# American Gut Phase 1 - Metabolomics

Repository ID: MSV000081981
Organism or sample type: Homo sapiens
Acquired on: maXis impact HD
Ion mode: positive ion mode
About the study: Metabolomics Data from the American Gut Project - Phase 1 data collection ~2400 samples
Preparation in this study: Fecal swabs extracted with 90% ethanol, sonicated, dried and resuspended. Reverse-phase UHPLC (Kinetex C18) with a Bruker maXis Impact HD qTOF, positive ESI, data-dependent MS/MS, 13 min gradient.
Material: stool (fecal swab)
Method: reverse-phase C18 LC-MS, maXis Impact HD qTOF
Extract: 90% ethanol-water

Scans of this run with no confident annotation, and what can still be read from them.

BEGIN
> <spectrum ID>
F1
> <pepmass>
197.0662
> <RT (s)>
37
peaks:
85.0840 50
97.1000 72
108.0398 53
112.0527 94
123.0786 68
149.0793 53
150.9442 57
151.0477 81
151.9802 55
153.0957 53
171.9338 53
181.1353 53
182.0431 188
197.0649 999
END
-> Formula: undetermined. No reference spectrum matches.

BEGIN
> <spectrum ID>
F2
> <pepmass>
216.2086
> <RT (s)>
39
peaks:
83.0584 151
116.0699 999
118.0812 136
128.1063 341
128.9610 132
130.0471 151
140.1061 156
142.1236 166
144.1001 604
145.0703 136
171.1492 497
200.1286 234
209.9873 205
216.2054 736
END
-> Losses from the precursor: C2H7N to 171.1492. Small ions: 171.1492 C9H19N2O+. Formula: undetermined. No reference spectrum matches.

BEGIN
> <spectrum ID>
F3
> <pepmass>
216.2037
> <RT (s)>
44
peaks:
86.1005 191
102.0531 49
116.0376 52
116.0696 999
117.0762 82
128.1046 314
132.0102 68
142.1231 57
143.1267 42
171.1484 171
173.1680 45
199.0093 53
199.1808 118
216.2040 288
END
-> Formula: undetermined. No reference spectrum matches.

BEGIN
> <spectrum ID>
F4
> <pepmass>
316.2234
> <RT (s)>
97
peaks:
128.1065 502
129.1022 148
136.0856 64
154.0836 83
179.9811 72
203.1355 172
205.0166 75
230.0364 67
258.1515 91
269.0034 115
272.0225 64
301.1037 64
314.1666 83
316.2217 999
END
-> Small ions: 129.1022 C6H13N2O+. Formula: undetermined. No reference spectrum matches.

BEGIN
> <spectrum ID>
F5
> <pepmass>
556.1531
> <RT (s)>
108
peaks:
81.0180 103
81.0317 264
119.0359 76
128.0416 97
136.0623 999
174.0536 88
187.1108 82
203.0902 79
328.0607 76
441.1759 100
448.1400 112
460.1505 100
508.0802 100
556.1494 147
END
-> Ion formula probably C20H27N7O10P+. Confidence 0.58.
Candidates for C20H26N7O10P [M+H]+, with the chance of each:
  Cc1cn(C2CC(OP(=O)(O)OCC3OC(n4cnc5c(N)ncnc54)CC3O)C(CO)O2)c(=O)[nH]c1=O (38%)
  Cc1cn(C2CC(O)C(COP(=O)(O)OC3CC(n4cnc5c(N)ncnc54)OC3CO)O2)c(=O)[nH]c1=O (7%)
  Cc1cn(C2CC(O)C(COP(=O)(O)OCC3OC(n4cnc5c(N)ncnc54)CC3O)O2)c(=O)[nH]c1=O (3%)
  other (52%)
Peak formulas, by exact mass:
  81.0180 CH5O4+
  81.0317 C3H3N3+•
  556.1494 precursor

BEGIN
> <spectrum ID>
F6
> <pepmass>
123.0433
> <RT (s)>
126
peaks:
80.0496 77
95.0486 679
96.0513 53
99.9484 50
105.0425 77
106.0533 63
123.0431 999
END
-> C7H7O2+; most likely C7H6O2 as [M+H]+. No structure assigned. Confidence 0.77.
Candidates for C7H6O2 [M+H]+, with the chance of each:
  4-hydroxybenzaldehyde, O=Cc1ccc(O)cc1 (10%)
  other (90%)
Peak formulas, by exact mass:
  95.0486 C6H7O+ (CO lost)
  123.0431 precursor

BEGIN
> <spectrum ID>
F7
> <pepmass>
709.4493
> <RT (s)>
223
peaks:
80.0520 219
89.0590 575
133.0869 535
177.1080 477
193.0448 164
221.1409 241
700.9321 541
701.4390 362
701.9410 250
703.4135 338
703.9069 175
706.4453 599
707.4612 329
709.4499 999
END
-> Ion formula probably C34H65N2O13+. This ion alone may not settle the call.

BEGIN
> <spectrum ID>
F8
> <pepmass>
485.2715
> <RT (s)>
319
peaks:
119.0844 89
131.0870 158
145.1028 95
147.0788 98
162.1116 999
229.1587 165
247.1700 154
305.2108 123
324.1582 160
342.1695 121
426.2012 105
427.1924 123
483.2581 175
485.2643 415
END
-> Small ions: 119.0844 C9H11+. Formula: undetermined. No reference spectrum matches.
